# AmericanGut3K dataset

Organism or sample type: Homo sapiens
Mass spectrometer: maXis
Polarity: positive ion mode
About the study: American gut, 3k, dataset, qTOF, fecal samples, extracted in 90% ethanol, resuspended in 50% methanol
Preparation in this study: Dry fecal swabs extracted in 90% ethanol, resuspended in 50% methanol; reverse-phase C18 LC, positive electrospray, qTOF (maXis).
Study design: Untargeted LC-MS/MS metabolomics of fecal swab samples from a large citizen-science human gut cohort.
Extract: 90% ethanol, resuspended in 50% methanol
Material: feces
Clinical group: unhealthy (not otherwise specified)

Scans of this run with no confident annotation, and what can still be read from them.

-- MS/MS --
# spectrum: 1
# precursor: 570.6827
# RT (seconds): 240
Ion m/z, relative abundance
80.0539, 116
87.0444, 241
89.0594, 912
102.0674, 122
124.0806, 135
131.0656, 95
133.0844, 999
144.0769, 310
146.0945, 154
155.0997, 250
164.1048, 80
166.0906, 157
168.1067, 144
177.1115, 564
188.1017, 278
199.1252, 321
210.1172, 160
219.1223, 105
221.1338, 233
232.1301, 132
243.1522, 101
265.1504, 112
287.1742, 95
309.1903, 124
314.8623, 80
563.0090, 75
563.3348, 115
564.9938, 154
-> Small ions: 89.0594 C4H9O2+, 87.0444 C4H7O2+. No formula scored well. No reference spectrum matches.

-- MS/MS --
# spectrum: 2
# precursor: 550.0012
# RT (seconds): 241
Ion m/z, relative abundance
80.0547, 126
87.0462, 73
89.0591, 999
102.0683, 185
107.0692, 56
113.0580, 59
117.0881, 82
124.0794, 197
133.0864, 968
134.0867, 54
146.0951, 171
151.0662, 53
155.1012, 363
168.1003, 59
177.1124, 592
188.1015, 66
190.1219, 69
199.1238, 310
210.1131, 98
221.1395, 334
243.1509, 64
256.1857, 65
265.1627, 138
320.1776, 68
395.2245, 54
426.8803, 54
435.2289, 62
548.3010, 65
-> Small ions: 146.0951 C10H12N+, 107.0692 C4H11O3+, 89.0591 C4H9O2+. No formula scored well. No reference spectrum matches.

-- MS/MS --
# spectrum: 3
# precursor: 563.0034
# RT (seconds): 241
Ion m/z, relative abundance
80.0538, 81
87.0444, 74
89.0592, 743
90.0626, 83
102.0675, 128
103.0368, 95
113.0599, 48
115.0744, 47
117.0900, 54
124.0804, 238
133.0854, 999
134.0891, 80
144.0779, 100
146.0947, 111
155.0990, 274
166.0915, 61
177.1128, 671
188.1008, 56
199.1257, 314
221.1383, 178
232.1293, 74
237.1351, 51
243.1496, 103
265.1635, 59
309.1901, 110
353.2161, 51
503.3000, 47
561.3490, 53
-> Small ions: 89.0592 C4H9O2+, 87.0444 C4H7O2+. No formula scored well. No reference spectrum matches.

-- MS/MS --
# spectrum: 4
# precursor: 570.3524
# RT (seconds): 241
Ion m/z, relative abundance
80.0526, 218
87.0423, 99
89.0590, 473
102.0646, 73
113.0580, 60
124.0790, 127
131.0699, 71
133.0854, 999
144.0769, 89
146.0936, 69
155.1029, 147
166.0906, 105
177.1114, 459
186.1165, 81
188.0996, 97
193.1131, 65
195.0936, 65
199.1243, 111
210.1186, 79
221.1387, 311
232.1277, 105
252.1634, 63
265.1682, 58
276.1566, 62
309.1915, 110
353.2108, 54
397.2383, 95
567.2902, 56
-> Small ions: 131.0699 C6H11O3+, 102.0646 C3H8N3O+, 89.0590 C4H9O2+. No formula scored well. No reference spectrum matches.

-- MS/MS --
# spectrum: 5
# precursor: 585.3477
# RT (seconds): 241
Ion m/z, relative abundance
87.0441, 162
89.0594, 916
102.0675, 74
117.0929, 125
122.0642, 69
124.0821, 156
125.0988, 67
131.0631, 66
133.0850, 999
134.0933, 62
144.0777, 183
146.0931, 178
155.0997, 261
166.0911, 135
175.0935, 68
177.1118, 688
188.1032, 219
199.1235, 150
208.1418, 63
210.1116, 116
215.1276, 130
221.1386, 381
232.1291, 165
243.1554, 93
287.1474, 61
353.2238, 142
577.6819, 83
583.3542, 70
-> [M+H]+ of C27H52O13; best candidate, uncertain: C#CCOCCOCCOCCOCCOCCOCCOCCOCCOCCOCCOCCOCCO. A better scan would help confirm this.
Assigned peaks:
- 287.1474 C14H23O6+
- 221.1386 C10H21O5+
- 215.1276 C11H19O4+
- 133.0850 C6H13O3+
- 89.0594 C4H9O2+
- 87.0441 C4H7O2+
Possible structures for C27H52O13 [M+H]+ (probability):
- C#CCOCCOCCOCCOCCOCCOCCOCCOCCOCCOCCOCCOCCO (62%)
- none of these (38%)

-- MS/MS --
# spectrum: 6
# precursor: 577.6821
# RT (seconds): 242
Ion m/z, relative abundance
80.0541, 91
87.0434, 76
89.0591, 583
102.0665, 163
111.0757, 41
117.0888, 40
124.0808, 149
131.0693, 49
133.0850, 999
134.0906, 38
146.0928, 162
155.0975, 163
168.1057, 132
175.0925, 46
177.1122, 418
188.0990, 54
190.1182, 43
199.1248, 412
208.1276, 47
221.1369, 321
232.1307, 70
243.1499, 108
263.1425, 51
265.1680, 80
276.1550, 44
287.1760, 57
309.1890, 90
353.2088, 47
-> Small ions: 89.0591 C4H9O2+, 87.0434 C4H7O2+. No formula scored well. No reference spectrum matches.

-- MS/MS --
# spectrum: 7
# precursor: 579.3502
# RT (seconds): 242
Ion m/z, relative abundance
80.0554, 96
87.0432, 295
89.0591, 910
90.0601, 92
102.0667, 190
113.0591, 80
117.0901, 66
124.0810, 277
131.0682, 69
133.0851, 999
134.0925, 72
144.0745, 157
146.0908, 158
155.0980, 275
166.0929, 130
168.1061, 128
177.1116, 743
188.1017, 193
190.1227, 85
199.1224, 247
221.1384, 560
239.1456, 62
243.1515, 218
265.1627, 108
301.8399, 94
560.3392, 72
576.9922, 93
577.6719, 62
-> Tentative composition C32H51O9+. A better scan would help confirm this.
Assigned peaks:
- 265.1627 C12H25O6+
- 117.0901 C6H13O2+
- 113.0591 C6H9O2+
- 87.0432 C4H7O2+

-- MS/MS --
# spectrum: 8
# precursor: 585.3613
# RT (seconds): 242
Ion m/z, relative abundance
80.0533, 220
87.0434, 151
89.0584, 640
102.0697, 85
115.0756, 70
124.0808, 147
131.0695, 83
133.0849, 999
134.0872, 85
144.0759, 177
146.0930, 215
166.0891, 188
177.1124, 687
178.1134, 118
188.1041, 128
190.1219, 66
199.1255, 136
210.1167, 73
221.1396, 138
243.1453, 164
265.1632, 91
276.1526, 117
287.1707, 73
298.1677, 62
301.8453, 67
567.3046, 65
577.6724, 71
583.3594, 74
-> Small ions: 115.0756 C6H11O2+, 89.0584 C4H9O2+, 87.0434 C4H7O2+. No formula scored well. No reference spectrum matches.

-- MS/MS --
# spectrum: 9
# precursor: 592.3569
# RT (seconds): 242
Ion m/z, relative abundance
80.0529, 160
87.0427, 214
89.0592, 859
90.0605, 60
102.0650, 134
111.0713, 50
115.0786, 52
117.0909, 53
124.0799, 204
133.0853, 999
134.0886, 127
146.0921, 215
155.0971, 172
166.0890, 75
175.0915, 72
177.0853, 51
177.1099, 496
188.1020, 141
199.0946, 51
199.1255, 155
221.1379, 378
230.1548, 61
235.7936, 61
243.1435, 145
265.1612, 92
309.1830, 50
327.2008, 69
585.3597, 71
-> Small ions: 117.0909 C6H13O2+, 102.0650 C3H8N3O+, 89.0592 C4H9O2+, 87.0427 C4H7O2+. No formula scored well. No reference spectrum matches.

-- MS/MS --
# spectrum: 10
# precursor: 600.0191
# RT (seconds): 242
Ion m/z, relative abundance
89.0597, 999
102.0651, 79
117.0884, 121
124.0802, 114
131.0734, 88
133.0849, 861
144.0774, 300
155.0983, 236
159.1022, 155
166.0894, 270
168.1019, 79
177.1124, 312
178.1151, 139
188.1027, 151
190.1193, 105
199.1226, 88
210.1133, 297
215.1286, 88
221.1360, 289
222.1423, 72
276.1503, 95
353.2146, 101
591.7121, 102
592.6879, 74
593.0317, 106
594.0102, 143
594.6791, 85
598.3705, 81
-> Small ions: 168.1019 C9H14NO2+, 102.0651 C3H8N3O+, 89.0597 C4H9O2+. No formula scored well. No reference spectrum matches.

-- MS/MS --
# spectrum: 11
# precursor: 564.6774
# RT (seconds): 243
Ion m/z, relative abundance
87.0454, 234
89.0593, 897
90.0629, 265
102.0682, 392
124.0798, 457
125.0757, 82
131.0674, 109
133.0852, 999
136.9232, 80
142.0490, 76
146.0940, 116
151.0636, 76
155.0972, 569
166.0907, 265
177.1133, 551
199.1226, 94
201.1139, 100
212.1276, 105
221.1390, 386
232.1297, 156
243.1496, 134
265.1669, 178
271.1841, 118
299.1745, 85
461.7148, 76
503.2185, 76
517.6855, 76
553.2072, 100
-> Small ions: 142.0490 C6H8NO3+, 89.0593 C4H9O2+. No formula scored well. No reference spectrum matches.

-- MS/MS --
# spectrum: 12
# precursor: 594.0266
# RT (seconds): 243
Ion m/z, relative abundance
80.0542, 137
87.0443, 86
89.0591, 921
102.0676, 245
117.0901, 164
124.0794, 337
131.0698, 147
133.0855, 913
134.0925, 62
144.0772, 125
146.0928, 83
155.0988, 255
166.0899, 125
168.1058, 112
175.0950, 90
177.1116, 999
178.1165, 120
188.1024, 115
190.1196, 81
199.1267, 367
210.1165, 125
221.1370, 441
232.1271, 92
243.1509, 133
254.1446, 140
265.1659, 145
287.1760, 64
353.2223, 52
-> Small ions: 133.0855 C6H13O3+, 89.0591 C4H9O2+, 87.0443 C4H7O2+. No formula scored well. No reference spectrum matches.

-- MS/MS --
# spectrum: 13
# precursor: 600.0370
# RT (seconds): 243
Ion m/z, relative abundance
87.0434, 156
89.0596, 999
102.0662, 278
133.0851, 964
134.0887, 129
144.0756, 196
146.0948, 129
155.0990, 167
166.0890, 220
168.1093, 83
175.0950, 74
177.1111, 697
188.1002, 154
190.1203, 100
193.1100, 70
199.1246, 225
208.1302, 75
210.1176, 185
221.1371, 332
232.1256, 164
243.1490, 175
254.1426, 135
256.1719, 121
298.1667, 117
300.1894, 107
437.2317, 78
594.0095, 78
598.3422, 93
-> Small ions: 144.0756 C5H10N3O2+, 89.0596 C4H9O2+, 87.0434 C4H7O2+. No formula scored well. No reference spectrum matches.

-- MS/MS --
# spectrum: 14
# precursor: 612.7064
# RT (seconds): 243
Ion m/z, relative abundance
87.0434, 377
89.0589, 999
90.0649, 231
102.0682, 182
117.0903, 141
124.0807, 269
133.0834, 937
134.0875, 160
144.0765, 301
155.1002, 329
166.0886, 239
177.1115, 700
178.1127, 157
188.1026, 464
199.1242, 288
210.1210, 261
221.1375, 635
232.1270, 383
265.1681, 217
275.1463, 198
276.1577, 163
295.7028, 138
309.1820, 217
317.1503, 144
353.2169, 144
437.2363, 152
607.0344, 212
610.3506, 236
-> Small ions: 89.0589 C4H9O2+, 87.0434 C4H7O2+. No formula scored well. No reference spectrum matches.

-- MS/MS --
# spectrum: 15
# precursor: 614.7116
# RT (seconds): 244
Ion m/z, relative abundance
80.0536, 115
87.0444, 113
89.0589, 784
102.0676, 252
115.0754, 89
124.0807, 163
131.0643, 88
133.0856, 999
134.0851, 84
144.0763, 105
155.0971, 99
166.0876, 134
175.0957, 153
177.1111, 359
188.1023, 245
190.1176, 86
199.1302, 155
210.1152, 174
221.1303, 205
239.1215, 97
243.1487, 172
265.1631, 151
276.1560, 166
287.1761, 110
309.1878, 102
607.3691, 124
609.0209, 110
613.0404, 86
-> Small ions: 133.0856 C6H13O3+, 115.0754 C6H11O2+, 89.0589 C4H9O2+, 87.0444 C4H7O2+. No formula scored well. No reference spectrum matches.

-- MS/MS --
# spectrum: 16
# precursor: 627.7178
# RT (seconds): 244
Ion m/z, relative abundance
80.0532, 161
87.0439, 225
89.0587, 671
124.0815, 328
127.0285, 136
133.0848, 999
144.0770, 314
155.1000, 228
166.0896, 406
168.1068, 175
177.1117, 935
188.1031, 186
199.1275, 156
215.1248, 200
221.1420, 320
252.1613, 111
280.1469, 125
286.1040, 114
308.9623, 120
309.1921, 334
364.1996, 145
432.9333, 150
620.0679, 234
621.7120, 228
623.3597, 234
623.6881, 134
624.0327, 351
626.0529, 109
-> Small ions: 89.0587 C4H9O2+, 87.0439 C4H7O2+. No formula scored well. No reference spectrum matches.

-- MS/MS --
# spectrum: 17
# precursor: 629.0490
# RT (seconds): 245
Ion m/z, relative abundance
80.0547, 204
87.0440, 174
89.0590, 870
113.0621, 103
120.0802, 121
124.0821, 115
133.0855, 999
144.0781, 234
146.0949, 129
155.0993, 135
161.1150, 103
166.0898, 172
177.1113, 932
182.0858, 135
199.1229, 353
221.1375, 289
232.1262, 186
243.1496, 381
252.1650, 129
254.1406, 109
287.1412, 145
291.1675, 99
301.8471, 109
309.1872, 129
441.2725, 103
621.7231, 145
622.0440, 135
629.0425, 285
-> Small ions: 146.0949 C10H12N+, 133.0855 C6H13O3+, 120.0802 C8H10N+, 89.0590 C4H9O2+, 87.0440 C4H7O2+. No formula scored well. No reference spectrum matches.

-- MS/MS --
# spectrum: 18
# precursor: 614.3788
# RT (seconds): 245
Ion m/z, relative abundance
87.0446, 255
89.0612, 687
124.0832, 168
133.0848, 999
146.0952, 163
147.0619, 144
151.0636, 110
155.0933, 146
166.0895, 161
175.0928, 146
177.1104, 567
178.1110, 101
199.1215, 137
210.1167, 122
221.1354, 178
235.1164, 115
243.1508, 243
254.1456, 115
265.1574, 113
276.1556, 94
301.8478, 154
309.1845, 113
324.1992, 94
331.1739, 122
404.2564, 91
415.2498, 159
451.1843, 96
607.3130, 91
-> Tentative composition C32H57NO8P+. A better scan would help confirm this.
Assigned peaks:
- 404.2564 C20H39NO5P+
- 309.1845 C21H25O2+
- 265.1574 C19H21O+
- 146.0952 C10H12N+
- 87.0446 C4H7O2+

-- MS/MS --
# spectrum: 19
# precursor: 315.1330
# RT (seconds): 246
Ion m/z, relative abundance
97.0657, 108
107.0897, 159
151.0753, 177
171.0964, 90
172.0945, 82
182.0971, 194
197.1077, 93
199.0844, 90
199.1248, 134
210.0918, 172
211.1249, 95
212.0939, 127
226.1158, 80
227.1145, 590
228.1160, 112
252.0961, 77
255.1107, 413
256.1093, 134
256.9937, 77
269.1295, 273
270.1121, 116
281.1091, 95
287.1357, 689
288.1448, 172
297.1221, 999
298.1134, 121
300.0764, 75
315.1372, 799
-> Losses from the precursor: H2O to 297.1221, CO to 287.1357, C2H4O2 to 255.1107. Formula candidates: C17H19N2O4+ (51% of fragment height). The first would be C17H18N2O4 as [M+H]+. Under C17H19N2O4+: fragments: 297.1221 C17H17N2O3+, 287.1357 C16H19N2O3+, 270.1121 C16H16NO3+, 255.1107 C15H15N2O2+, 199.0844 C12H11N2O+, 151.0753 C9H11O2+. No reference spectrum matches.
